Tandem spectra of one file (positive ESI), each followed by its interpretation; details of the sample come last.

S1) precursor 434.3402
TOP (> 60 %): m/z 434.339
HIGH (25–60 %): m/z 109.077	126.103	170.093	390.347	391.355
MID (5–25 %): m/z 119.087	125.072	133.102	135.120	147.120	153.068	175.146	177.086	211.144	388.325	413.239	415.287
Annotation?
No annotation. RT = 532 s

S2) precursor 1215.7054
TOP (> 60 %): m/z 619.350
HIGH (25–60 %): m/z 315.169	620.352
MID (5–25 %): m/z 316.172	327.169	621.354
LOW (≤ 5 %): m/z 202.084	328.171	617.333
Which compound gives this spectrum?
Tentative composition C66H96N8NaO12+. Some main peaks are unassigned, so the spectrum may be mixed. RT = 449 s

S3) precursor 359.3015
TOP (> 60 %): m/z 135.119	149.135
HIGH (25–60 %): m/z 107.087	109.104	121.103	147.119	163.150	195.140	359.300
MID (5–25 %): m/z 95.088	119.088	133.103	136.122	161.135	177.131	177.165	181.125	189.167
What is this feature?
By mass alone: 121.103 C9H13+, 107.087 C8H11+. RT = 599 s

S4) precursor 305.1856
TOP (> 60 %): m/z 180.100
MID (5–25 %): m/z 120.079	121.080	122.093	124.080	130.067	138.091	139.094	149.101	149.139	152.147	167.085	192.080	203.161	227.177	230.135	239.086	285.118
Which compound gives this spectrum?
By mass alone: 149.139 C5H17N4O+. Ranked ion formulas (unconfirmed): C17H25N2O3+ 0.12. RT = 421 s

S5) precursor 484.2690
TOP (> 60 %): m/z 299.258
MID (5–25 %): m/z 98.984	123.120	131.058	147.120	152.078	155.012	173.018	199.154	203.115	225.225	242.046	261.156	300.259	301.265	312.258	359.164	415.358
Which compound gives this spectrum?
Tentative composition C21H43NO9P+. Confidence 0.62. RT = 519 s.
Annotated peaks: 98.984 H4O4P+; 299.258 C18H35O3+

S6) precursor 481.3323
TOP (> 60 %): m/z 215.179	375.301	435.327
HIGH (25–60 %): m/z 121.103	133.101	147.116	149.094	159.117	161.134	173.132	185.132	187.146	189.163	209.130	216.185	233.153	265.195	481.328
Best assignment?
Ion formula C31H45O4+; adduct and structure open. A better scan would help confirm this. Confidence 0.95. RT = 484 s.
Annotated peaks: 121.103 C9H13+; 133.101 C10H13+; 147.116 C11H15+; 159.117 C12H15+; 161.134 C12H17+; 173.132 C13H17+; 185.132 C14H17+; 187.146 C14H19+; 189.163 C14H21+; 209.130 C16H17+; 215.179 C16H23+; 233.153 C15H21O2+; 265.195 C20H25+; 375.301 C28H39+; 435.327 C30H43O2+ (loss of CH2O2); 481.328 C31H45O4+ precursor

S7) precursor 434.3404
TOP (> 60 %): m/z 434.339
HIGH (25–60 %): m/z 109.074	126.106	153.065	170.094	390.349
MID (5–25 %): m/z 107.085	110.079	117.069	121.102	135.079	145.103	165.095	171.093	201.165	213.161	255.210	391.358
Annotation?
Neutral losses: CO2 to 390.349. By mass alone: 121.102 C9H13+. RT = 538 s

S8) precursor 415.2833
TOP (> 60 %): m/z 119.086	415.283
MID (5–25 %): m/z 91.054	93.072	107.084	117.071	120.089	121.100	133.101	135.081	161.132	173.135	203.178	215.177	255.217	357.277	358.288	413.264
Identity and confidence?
Tentative composition C24H40NaO4+. Confidence 0.66. RT = 504 s.
Annotated peaks: 91.054 C7H7+; 93.072 C7H9+; 117.071 C9H9+; 119.086 C9H11+; 135.081 C9H11O+; 161.132 C12H17+; 415.283 C24H40NaO4+ precursor

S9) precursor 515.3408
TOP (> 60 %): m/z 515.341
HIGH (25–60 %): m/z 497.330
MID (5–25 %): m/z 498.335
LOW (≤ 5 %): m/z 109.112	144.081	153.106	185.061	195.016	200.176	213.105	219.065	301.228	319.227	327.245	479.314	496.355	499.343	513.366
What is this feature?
Neutral losses: H2O to 497.330. RT = 558 s

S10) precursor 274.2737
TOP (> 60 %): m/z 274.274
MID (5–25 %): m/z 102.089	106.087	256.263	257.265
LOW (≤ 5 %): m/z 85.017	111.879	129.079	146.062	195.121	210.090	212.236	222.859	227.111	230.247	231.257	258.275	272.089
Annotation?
Tentative composition C16H36NO2+. Confidence 0.84. RT = 420 s.
Annotated peaks: 106.087 C4H12NO2+; 212.236 C14H30N+ (loss of C2H6O2); 230.247 C14H32NO+ (loss of C2H4O); 256.263 C16H34NO+ (loss of H2O); 274.274 C16H36NO2+ precursor
Structure candidates, most likely first: Palmitic acid, CCCCCCCCCCCCCCCC(=O)O as [M+NH4]+: 11%; Lauryldiethanolamine, CCCCCCCCCCCCN(CCO)CCO as [M+H]+: 4%; something else: 85%

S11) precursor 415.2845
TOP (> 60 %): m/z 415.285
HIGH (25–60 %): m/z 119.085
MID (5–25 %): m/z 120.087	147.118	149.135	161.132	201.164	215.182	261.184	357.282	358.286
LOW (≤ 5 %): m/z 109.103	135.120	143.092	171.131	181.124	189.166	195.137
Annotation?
[M+Na]+ of C24H40O4; a weak lead is Deoxycholic acid, CC(CCC(=O)O)C1CCC2C3CCC4CC(O)CCC4(C)C3CC(O)C12C or something close to it. Class: Steroids and steroid derivatives. Confidence 0.58. RT = 502 s.
Annotated peaks: 119.085 C9H11+; 147.118 C11H15+; 181.124 C11H17O2+; 189.166 C14H21+; 201.164 C15H21+; 215.182 C16H23+; 357.282 C24H37O2+ (loss of H3NaO2)

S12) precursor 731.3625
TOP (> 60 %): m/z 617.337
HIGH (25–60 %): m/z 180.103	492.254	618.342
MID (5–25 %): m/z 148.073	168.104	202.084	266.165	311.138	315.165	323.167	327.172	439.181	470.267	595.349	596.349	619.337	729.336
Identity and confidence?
Unassigned. RT = 425 s

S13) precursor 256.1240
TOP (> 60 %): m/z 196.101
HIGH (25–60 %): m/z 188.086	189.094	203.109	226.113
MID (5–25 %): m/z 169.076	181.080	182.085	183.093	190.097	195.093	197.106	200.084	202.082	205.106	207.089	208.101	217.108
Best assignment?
Neutral losses: CH2O to 226.113, C2H4O2 to 196.101. RT = 572 s

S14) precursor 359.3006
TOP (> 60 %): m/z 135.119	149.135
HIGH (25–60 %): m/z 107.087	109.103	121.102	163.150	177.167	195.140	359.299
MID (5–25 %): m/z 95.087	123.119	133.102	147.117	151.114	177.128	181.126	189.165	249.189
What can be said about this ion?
By mass alone: 163.150 C12H19+, 123.119 C9H15+, 121.102 C9H13+, 109.103 C8H13+, 107.087 C8H11+, 95.087 C7H11+. RT = 588 s

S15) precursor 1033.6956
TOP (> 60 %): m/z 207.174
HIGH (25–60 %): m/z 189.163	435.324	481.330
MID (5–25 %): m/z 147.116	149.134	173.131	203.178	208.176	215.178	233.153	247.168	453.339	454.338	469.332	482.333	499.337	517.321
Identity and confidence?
By mass alone: 149.134 C11H17+. RT = 487 s

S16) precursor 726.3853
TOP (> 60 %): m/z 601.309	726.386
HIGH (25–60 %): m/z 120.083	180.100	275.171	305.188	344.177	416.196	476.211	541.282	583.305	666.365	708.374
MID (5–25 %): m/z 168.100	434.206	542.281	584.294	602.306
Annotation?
Neutral losses: H2O to 708.374, C2H4O2 to 666.365. RT = 431 s

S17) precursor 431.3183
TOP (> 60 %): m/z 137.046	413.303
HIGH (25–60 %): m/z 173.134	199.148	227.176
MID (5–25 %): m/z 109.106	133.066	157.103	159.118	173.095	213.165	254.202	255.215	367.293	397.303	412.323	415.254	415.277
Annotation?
Tentative composition C27H43O4+. Some main peaks are unassigned, so the spectrum may be mixed. RT = 457 s

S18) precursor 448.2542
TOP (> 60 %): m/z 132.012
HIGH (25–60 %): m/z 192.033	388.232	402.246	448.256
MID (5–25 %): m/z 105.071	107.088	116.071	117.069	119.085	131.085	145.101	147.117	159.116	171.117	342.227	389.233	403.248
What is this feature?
Neutral losses: CH2O2 to 402.246, C2H4O2 to 388.232. By mass alone: 116.071 C5H10NO2+, 107.088 C8H11+. RT = 498 s

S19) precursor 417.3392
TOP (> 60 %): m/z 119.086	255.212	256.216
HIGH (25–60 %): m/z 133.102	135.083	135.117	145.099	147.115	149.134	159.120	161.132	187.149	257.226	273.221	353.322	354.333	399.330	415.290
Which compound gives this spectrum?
Tentative composition C27H45O3+. Confidence 0.84. RT = 521 s.
Annotated peaks: 119.086 C9H11+; 133.102 C10H13+; 135.117 C10H15+; 147.115 C11H15+; 149.134 C11H17+; 161.132 C12H17+; 187.149 C14H19+; 255.212 C19H27+; 257.226 C19H29+; 273.221 C19H29O+; 353.322 C26H41+ (loss of CH2O2 + H2O); 399.330 C27H43O2+ (loss of H2O)

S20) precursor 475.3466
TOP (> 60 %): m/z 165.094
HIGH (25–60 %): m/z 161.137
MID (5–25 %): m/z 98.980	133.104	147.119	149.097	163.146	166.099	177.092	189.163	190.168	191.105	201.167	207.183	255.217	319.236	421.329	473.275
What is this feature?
Tentative composition C29H47O5+. A better scan would help confirm this. Some main peaks are unassigned, so the spectrum may be mixed. RT = 561 s

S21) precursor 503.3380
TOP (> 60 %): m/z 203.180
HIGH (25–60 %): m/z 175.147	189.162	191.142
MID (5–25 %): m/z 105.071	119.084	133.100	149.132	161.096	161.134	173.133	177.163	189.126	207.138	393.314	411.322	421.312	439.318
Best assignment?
[M+H]+ of C30H46O6; best candidate, uncertain: Medicagenic acid, CC1(C)CCC2(C(=O)O)CCC3(C)C(=CCC4C5(C)CC(O)C(O)C(C)(C(=O)O)C5CCC43C)C2C1. Class: Prenol lipids. Confidence 0.69. RT = 492 s.
Annotated peaks: 105.071 C8H9+; 119.084 C9H11+; 133.100 C10H13+; 149.132 C11H17+; 161.096 C11H13O+; 161.134 C12H17+; 173.133 C13H17+; 175.147 C13H19+; 177.163 C13H21+; 189.126 C13H17O+; 189.162 C14H21+; 191.142 C13H19O+; 203.180 C15H23+; 207.138 C13H19O2+; 393.314 C28H41O+; 411.322 C28H43O2+ (loss of C2H4O4); 421.312 C29H41O2+ (loss of CH6O4); 439.318 C29H43O3+ (loss of CH2O2 + H2O)
Structure candidates for C30H46O6 [M+H]+, most likely first: Medicagenic acid, CC1(C)CCC2(C(=O)O)CCC3(C)C(=CCC4C5(C)CC(O)C(O)C(C)(C(=O)O)C5CCC43C)C2C1: 69%; something else: 31%

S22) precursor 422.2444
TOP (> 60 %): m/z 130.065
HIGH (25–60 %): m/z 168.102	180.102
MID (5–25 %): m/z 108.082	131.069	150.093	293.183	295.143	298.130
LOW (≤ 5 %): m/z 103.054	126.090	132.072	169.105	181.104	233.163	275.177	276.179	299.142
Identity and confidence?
Likely formula C25H31N3O3 ([M+H]+, ion C25H32N3O3+). Confidence 0.88. RT = 423 s.
Annotated peaks: 108.082 C7H10N+; 130.065 C9H8N+; 150.093 C9H12NO+; 168.102 C9H14NO2+; 180.102 C10H14NO2+; 293.183 C16H25N2O3+; 295.143 C18H19N2O2+

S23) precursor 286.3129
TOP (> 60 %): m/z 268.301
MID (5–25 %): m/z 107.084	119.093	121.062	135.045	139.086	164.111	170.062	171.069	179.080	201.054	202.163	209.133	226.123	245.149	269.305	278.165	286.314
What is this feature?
Tentative composition C18H40NO+. A better scan would help confirm this. Confidence 0.76. RT = 539 s.
Annotated peaks: 268.301 C18H38N+ (loss of H2O)

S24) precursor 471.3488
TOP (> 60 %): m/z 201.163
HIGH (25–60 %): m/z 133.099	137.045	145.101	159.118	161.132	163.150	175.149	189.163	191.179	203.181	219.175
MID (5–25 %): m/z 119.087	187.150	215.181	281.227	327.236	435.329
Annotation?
Likely formula C30H46O4 ([M+H]+, ion C30H47O4+). Class: Prenol lipids. Confidence 0.78. RT = 508 s.
Annotated peaks: 119.087 C9H11+; 145.101 C11H13+; 159.118 C12H15+; 161.132 C12H17+; 175.149 C13H19+; 187.150 C14H19+; 189.163 C14H21+; 191.179 C14H23+; 201.163 C15H21+; 203.181 C15H23+; 215.181 C16H23+; 219.175 C15H23O+; 281.227 C21H29+; 327.236 C22H31O2+; 435.329 C30H43O2+ (loss of 2 H2O)
Structure candidates, most likely first: CC1(C)CCC2(C(=O)O)CCC3(C)C(=CCC4C5(C)CCC(=O)C(C)(CO)C5CCC43C)C2C1 as [M+H]+: 8%; C=C(C)C1CCC2(C(=O)O)CCC3(C)C(CCC4C5(C)CCC(=O)C(C)(C)C5C(O)CC43C)C12 as [M+H]+: 7%; Asiatic Acid, CC1CCC2(C(=O)O)CCC3(C)C(=CCC4C5(C)CC(O)C(O)C(C)(CO)C5CCC43C)C2C1C as [M+H-H2O]+: 3%; something else: 82%

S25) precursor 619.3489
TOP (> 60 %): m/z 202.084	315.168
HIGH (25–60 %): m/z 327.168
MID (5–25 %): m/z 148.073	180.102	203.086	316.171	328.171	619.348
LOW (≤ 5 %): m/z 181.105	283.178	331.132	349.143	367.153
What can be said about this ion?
Likely Stercobilinogen, CCC1C(=O)NC(Cc2[nH]c(Cc3[nH]c(CC4NC(=O)C(C)C4CC)c(C)c3CCC(=O)O)c(CCC(=O)O)c2C)C1C (C33H48N4O6, [M+Na]+). Confidence 0.76. RT = 449 s.
Structure candidates for C33H48N4O6 [M+Na]+, most likely first: Stercobilinogen, CCC1C(=O)NC(Cc2[nH]c(Cc3[nH]c(CC4NC(=O)C(C)C4CC)c(C)c3CCC(=O)O)c(CCC(=O)O)c2C)C1C: 76%; something else: 24%

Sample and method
Sample origin: Homo sapiens
Mass spectrometer: maXis
Study design: MS/MS data were collected from human stool samples in a time course study.
Method: maXis instrument, MS/MS
Material: stool
Data set: Human Stool Study from Human Stool
Tags: Human, Time Course, Stool
Accession: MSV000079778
